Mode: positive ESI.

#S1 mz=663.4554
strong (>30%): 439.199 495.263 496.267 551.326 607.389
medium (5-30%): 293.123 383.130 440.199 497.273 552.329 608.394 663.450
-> The ion is C42H64O4P+. This scan alone may not settle the call. Elutes at 11.0 min.

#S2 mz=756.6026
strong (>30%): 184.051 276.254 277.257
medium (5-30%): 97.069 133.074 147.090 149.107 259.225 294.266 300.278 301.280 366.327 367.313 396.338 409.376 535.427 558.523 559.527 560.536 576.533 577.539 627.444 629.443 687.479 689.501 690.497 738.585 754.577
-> Ion formula probably C43H82NO9+. This scan alone may not settle the call. Elutes at 9.9 min.

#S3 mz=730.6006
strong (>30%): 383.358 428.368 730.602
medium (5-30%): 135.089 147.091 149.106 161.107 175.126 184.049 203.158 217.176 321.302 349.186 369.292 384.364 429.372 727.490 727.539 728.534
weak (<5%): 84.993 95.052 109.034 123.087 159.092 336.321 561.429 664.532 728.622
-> Low-mass fragments fit 161.107 C10H13N2+, 159.092 C10H11N2+, 147.091 C9H11N2+. No formula scored well. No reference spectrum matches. Elutes at 9.9 min.

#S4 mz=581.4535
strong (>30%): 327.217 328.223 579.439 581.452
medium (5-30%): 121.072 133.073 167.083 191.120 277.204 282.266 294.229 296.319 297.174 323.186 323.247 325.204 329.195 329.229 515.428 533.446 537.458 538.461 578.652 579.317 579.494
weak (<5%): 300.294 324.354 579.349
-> Tentative formulas, best first: C33H61N2O6+, score 0.49. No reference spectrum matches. Elutes at 10.7 min.

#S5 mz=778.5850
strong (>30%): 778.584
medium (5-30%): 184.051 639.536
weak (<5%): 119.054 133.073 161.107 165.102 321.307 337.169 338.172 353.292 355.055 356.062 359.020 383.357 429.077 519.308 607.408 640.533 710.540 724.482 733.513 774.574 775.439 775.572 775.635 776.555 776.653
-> Ion formula probably C43H81NNaO9+. This ion alone may not settle the call. Elutes at 9.9 min.
Peaks:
184.051 C12H8O2+•
639.536 C42H71O4+
778.584 precursor

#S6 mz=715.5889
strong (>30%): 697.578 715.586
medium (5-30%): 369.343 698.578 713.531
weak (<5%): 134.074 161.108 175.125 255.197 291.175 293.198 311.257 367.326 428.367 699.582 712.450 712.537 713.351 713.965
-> Ion formula probably C45H79O6+. This scan alone may not settle the call. Elutes at 11.5 min.

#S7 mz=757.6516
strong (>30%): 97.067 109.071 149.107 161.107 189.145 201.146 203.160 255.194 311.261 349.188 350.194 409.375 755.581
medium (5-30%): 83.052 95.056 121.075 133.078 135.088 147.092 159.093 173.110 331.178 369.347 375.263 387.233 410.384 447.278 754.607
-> Low-mass fragments fit 161.107 C10H13N2+, 149.107 C9H13N2+. No formula scored well. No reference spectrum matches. Elutes at 11.9 min.

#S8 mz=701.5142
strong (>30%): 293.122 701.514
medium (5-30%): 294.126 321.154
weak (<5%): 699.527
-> Tentative formulas, best first: C38H73N2O7S+, score 0.12. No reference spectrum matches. Elutes at 12.0 min.

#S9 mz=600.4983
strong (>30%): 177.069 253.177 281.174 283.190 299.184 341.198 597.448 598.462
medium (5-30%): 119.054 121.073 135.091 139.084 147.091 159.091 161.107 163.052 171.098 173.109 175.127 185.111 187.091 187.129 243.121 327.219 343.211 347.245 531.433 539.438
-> Low-mass fragments fit 161.107 C10H13N2+, 159.091 C10H11N2+. Often a marker: 159.091 (tryptophan immonium); isomers are possible. No formula scored well. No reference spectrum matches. Elutes at 10.3 min.

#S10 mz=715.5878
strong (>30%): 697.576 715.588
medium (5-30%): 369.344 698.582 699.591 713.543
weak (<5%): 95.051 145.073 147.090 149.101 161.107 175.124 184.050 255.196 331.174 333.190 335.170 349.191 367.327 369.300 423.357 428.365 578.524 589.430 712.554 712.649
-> Ion formula probably C45H79O6+. This scan alone may not settle the call. Elutes at 11.4 min.
Peaks:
255.196 C15H27O3+
369.300 C22H41O4+
697.576 C45H77O5+
715.588 precursor

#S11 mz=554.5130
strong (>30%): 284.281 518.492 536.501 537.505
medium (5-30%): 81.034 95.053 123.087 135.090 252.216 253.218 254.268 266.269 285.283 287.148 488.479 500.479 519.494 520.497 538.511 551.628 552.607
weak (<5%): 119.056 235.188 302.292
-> Losses from the precursor: H2O to 536.501, 2 H2O to 518.492. Low-mass fragments fit 81.034 C5H5O+. No formula scored well. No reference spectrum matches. Elutes at 10.2 min.

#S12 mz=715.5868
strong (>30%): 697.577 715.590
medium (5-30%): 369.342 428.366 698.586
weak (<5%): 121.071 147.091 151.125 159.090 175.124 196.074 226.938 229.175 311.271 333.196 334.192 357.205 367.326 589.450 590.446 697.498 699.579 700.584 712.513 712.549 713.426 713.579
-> Ion formula probably C45H79O6+. This scan alone may not settle the call. Elutes at 11.5 min.
Peaks:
357.205 C22H29O4+
428.366 C29H48O2+•
697.577 C45H77O5+
698.586 C45H78O5+•
715.590 precursor

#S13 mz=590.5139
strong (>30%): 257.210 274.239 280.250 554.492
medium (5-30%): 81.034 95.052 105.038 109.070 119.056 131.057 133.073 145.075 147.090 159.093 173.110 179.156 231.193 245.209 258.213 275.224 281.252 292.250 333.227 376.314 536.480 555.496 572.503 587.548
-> Losses from the precursor: 2 H2O to 554.492, 3 H2O to 536.480. Low-mass fragments fit 81.034 C5H5O+. No formula scored well. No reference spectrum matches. Elutes at 10.0 min.

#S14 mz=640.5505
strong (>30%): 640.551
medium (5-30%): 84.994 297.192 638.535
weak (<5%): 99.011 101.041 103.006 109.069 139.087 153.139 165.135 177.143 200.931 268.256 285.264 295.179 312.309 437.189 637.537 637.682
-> Low-mass fragments fit 153.139 C9H17N2+, 139.087 C7H11N2O+. No formula scored well. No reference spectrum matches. Elutes at 11.8 min.

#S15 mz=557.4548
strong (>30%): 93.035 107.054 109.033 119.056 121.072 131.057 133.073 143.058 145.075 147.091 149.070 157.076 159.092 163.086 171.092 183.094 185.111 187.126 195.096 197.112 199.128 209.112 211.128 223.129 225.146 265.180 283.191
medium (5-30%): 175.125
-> Low-mass fragments fit 171.092 C11H11N2+, 159.092 C10H11N2+, 157.076 C10H9N2+, 147.091 C9H11N2+. Often a marker: 159.092 (tryptophan immonium); isomers are possible. No formula scored well. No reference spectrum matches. Elutes at 10.5 min.

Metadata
Organism: Sarcophyton glaucum
Instrument: maXis
Strain: S. glaucum clade D
Latitude and longitude as deposited: 7.31 N, 134.23 E
Material: soft coral crude extract
Extract: dichloromethane-methanol (1:1)
Method: C18 reverse phase, ESI positive, maXis
Setting: Siaies Tunnel
Project: Sarcophyton coral samples from Palau
